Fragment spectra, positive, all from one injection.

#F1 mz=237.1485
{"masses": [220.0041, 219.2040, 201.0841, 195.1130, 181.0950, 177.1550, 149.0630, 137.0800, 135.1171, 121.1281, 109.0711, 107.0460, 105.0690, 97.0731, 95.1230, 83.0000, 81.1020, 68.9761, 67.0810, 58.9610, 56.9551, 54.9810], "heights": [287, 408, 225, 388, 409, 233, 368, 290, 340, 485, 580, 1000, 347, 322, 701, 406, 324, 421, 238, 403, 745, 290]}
Fragments: 135.1171 C10H15+, 105.0690 C8H9+. Tentative composition C14H21O3+. Much of the strong signal is not assigned to this ion. It comes off at 14.7 min.

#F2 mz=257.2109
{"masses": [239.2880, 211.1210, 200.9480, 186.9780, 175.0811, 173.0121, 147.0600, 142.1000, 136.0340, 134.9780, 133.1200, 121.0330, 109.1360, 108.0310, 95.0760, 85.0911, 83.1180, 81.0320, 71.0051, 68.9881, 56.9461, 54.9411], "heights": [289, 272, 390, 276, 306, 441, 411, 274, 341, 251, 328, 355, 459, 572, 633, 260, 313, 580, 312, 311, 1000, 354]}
Tentative composition C15H29O3+. Another ion of the same compound would help confirm this. It comes off at 14.7 min.

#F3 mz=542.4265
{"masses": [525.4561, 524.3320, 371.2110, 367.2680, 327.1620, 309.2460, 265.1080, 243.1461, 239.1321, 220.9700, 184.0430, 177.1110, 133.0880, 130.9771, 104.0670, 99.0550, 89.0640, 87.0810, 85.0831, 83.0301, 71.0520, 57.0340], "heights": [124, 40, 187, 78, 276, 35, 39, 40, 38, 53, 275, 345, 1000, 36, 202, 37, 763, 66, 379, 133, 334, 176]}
Main product ions: 367.2680 C18H39O7+, 177.1110 C8H17O4+, 57.0340 C3H5O+. Tentative composition C27H60NO9+. Much of the strong signal is not assigned to this ion. It comes off at 14.7 min.

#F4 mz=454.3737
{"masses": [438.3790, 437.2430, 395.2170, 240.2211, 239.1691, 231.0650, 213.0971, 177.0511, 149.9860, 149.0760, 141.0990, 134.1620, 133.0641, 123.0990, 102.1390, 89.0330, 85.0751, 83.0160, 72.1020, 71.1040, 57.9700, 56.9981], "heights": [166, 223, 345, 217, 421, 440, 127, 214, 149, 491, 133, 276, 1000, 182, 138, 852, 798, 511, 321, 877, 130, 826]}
Ion formula C23H52NO7+; adduct and structure open. This scan alone may not settle the call. Much of the strong signal is not assigned to this ion. It comes off at 14.7 min.

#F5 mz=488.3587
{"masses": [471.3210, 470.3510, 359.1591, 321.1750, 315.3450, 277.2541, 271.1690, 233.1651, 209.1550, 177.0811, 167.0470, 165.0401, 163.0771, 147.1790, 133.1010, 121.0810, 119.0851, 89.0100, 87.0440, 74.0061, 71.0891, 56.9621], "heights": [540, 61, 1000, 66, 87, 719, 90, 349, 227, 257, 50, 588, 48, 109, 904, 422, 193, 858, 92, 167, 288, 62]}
Ion formula C26H50NO7+; adduct and structure open. This scan alone may not settle the call. It comes off at 14.7 min.

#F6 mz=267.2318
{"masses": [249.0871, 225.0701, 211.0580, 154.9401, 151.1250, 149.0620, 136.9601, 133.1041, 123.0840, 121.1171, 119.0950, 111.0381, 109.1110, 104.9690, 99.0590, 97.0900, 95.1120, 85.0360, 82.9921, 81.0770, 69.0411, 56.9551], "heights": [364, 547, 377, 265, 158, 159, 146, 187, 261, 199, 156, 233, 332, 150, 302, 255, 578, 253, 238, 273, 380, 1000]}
Tentative composition C17H31O2+. Much of the strong signal is not assigned to this ion. It comes off at 14.7 min.

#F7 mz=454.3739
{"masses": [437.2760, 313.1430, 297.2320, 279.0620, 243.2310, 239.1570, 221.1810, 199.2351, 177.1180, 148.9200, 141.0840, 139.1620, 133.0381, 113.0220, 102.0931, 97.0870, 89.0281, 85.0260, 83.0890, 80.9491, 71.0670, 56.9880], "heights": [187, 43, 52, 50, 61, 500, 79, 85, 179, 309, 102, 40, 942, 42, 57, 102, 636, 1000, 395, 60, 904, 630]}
Ion formula C23H52NO7+; adduct and structure open. This scan alone may not settle the call. Much of the strong signal is not assigned to this ion. It comes off at 14.7 min.

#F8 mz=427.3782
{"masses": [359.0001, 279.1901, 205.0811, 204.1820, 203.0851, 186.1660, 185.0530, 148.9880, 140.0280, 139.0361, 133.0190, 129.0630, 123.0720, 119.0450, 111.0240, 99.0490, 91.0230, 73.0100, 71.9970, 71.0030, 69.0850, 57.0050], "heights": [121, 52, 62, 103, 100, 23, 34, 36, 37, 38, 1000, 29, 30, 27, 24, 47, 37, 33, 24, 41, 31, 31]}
Ion formula C26H51O4+; adduct and structure open. This scan alone may not settle the call. Much of the strong signal is not assigned to this ion. It comes off at 14.7 min.

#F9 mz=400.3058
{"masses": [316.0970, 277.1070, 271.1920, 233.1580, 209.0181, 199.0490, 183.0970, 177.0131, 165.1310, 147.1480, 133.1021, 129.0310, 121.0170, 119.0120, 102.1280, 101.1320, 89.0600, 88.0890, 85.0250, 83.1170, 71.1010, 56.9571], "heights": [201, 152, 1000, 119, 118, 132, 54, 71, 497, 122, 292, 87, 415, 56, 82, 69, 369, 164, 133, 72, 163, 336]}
Tentative composition C22H42NO5+. This scan alone may not settle the call. It comes off at 14.7 min.

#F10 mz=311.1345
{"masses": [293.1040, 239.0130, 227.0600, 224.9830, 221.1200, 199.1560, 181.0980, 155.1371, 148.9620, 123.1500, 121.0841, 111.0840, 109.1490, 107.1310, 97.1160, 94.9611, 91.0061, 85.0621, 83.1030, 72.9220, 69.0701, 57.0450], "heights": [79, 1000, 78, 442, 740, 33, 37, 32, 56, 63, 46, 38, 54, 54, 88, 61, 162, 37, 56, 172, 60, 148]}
Reads as siloxane background ion. This scan alone may not settle the call. It comes off at 14.7 min.

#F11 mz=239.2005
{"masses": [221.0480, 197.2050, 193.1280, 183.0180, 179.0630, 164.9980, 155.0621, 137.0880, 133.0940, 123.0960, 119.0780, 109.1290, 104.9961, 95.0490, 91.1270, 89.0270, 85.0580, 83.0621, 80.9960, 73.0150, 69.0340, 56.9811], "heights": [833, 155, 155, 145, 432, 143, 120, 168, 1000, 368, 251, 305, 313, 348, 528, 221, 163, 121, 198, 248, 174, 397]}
Peaks explained: 95.0490 C6H7O+, 69.0340 C4H5O+. Tentative composition C15H27O2+. Much of the strong signal is not assigned to this ion. It comes off at 14.7 min.

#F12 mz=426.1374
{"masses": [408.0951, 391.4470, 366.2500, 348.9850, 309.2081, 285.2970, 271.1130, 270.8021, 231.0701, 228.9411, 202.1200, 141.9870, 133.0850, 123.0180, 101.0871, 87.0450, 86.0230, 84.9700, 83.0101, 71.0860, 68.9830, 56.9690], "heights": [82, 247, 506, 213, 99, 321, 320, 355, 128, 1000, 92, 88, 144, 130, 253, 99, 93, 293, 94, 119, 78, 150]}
Formula: undetermined. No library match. It comes off at 14.7 min.

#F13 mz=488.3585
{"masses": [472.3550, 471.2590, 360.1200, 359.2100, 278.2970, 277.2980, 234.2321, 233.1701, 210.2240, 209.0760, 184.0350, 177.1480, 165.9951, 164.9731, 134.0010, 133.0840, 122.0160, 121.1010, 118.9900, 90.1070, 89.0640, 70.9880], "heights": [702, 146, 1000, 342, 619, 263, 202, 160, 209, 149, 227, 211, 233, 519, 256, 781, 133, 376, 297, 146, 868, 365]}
Ion formula C26H50NO7+; adduct and structure open. This scan alone may not settle the call. Much of the strong signal is not assigned to this ion. It comes off at 14.7 min.

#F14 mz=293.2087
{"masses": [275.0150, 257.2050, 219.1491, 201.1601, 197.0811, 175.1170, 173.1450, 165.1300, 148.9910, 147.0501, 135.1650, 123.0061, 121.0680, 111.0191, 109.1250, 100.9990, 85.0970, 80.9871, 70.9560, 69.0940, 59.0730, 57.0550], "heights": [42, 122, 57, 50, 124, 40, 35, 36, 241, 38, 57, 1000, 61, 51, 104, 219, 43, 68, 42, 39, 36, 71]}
Tentative composition C16H30NaO3+. May be an in-source fragment. It comes off at 14.7 min.

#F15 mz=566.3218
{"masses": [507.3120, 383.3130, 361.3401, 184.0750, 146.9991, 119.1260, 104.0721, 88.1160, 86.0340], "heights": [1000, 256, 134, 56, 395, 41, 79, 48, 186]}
Ion formula C28H50NNaO7P+; adduct and structure open. This scan alone may not settle the call. It comes off at 14.7 min.

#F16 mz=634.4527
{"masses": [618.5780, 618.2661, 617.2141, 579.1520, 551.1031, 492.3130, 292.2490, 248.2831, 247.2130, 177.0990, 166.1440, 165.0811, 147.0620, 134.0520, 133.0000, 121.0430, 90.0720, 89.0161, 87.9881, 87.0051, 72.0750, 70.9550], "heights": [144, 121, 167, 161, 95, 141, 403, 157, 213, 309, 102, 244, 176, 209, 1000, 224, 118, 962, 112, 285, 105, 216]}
Ion formula C33H64NO10+; adduct and structure open. This scan alone may not settle the call. Much of the strong signal is not assigned to this ion. It comes off at 14.7 min.

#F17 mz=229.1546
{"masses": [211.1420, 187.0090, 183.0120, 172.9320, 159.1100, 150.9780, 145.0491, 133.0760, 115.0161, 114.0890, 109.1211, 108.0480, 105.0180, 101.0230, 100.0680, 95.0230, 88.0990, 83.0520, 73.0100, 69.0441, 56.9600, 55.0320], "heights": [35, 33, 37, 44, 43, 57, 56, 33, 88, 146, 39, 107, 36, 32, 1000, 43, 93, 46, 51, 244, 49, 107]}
Tentative composition C11H21N2O3+. This scan alone may not settle the call. Much of the strong signal is not assigned to this ion. It comes off at 14.7 min.

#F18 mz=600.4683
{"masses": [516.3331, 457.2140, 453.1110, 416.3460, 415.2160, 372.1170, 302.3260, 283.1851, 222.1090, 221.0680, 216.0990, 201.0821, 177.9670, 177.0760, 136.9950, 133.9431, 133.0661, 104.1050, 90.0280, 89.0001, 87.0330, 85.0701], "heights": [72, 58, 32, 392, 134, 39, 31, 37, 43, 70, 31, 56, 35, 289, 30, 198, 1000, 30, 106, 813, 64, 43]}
Ion formula C30H66NO10+; adduct and structure open. This scan alone may not settle the call. It comes off at 14.7 min.

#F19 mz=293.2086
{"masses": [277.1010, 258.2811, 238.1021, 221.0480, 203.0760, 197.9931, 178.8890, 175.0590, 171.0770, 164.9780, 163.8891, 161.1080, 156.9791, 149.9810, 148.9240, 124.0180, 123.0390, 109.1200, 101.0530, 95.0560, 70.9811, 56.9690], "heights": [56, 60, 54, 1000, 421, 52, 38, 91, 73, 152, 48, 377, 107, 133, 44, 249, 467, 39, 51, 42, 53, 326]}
Tentative composition C16H30NaO3+. May be an in-source fragment. Much of the strong signal is not assigned to this ion. It comes off at 14.7 min.

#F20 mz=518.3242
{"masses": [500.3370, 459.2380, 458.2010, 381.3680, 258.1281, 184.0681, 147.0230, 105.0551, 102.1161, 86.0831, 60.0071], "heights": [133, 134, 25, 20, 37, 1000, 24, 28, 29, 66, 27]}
Tentative composition C26H49NO7P+. Much of the strong signal is not assigned to this ion. It comes off at 14.7 min.

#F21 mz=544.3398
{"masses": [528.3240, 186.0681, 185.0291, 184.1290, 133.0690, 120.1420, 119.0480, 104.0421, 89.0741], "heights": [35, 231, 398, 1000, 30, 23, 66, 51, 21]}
Ion formula C28H51NO7P+; adduct and structure open. This scan alone may not settle the call. Much of the strong signal is not assigned to this ion. It comes off at 14.7 min.

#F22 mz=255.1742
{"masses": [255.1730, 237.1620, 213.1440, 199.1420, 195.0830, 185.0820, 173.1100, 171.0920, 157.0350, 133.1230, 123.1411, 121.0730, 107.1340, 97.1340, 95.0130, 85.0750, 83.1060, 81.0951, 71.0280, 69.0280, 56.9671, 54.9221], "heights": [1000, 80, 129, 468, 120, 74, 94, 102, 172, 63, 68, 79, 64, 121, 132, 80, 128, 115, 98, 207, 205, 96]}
Neutral losses: H2O to 237.1620. Formula: undetermined. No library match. It comes off at 14.7 min.

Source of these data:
Organism or sample type: Homo sapiens
MS platform: Orbitrap Eclipse
Method: MS/MS in quadrupole linear ion trap
Material: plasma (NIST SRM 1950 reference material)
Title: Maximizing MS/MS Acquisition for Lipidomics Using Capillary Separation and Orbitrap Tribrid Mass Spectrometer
Keywords: lipidomics, nanoLC, tribrid instrument
MassIVE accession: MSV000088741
